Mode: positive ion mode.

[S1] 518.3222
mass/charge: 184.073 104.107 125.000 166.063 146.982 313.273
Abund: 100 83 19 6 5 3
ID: Ion C26H49NO7P+, likely [M+H]+ of C26H48NO7P; structure open. Likely class: Glycerophospholipids. Eluted at 37.5 min.

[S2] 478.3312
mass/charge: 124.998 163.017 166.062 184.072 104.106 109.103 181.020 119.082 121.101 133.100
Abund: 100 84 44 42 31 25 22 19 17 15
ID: Tentative composition C24H49NO6P+. A better scan would help confirm this. Eluted at 37.5 min.

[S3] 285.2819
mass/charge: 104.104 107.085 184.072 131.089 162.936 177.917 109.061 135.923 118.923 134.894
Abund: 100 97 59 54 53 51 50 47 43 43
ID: No confident match or formula. Eluted at 37.5 min.

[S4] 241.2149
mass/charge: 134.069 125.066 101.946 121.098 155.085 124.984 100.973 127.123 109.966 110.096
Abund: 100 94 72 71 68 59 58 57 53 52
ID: Not annotated. Eluted at 37.6 min.

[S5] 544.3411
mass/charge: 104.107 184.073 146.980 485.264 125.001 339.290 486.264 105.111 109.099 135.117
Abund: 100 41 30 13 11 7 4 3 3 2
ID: Precursor loses C3H9N to 485.264. A weak lead: LPC 20:4, C28H50NO7P, [M+H]+. Eluted at 37.6 min.

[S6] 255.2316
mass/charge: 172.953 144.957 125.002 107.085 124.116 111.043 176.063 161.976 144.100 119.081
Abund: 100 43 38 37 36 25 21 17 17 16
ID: Tentative composition C16H31O2+. A better scan would help confirm this. Much of the strong signal is not assigned to this ion. Eluted at 37.6 min.

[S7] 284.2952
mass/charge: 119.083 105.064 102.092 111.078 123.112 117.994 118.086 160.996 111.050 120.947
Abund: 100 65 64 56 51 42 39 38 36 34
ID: Tentative composition C18H38NO+. Much of the strong signal is not assigned to this ion. Eluted at 37.7 min.

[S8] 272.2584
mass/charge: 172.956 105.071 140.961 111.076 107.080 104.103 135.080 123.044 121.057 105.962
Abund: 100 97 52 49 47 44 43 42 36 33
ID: Tentative composition C16H34NO2+. Much of the strong signal is not assigned to this ion. Eluted at 37.8 min.

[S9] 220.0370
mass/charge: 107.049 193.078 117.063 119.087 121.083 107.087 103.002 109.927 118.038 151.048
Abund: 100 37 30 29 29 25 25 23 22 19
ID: Tentative composition C9H11KNO3+. Much of the strong signal is not assigned to this ion. Eluted at 38.5 min.

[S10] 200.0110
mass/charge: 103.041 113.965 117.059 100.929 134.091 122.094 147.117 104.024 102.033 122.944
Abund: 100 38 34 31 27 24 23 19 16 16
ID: Precursor loses H3PO4 to 102.033. Eluted at 38.7 min.

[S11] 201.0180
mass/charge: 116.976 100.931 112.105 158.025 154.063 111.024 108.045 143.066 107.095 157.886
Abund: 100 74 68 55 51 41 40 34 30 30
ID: Not annotated. Eluted at 38.9 min.

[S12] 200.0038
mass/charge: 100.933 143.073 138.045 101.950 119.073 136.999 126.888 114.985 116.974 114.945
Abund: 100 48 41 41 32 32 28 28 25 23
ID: Unknown. Eluted at 39.0 min.

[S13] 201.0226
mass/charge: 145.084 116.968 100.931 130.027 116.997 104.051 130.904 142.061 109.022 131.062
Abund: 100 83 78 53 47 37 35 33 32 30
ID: Not annotated. Eluted at 39.1 min.

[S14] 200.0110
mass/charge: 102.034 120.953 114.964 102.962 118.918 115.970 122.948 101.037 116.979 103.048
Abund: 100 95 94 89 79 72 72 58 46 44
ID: Precursor loses H3PO4 to 102.034. Low-mass fragments fit 102.034 C7H4N+. Eluted at 39.2 min.

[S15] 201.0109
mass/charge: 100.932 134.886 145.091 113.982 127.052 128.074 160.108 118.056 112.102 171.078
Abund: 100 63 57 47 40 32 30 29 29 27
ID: Unassigned. Eluted at 39.4 min.

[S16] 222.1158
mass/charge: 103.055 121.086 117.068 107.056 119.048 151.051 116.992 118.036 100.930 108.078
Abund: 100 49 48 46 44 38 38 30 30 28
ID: Low-mass fragments fit 121.086 C5H13O3+. Eluted at 39.4 min.

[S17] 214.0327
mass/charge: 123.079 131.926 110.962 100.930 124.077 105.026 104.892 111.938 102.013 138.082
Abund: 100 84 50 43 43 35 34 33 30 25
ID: Not annotated. Eluted at 39.5 min.

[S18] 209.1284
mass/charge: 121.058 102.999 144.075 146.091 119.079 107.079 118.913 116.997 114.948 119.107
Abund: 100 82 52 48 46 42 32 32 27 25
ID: Low-mass fragments fit 119.107 C6H15O2+. Eluted at 39.6 min.

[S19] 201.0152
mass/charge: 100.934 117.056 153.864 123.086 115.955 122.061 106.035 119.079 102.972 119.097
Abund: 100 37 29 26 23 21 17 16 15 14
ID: No annotation. Eluted at 39.6 min.

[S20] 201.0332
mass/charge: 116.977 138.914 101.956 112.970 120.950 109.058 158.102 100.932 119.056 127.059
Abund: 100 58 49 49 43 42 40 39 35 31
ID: Unassigned. Eluted at 39.7 min.

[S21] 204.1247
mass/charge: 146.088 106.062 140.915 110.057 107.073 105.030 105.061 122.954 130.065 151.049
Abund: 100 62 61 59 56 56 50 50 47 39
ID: Low-mass fragments fit 130.065 C9H8N+. Often a marker: 130.065 (indole methylene); isomers are possible. Eluted at 39.8 min.

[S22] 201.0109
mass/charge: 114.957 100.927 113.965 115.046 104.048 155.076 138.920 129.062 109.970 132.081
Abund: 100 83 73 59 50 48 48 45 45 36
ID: No annotation. Eluted at 39.9 min.

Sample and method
Listed for the study as a whole: rat, mouse
MS platform: 6530 QTOF/MS
Preparation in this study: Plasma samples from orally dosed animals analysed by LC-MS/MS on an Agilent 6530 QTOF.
Sample: material: plasma; time: 4 h
Project: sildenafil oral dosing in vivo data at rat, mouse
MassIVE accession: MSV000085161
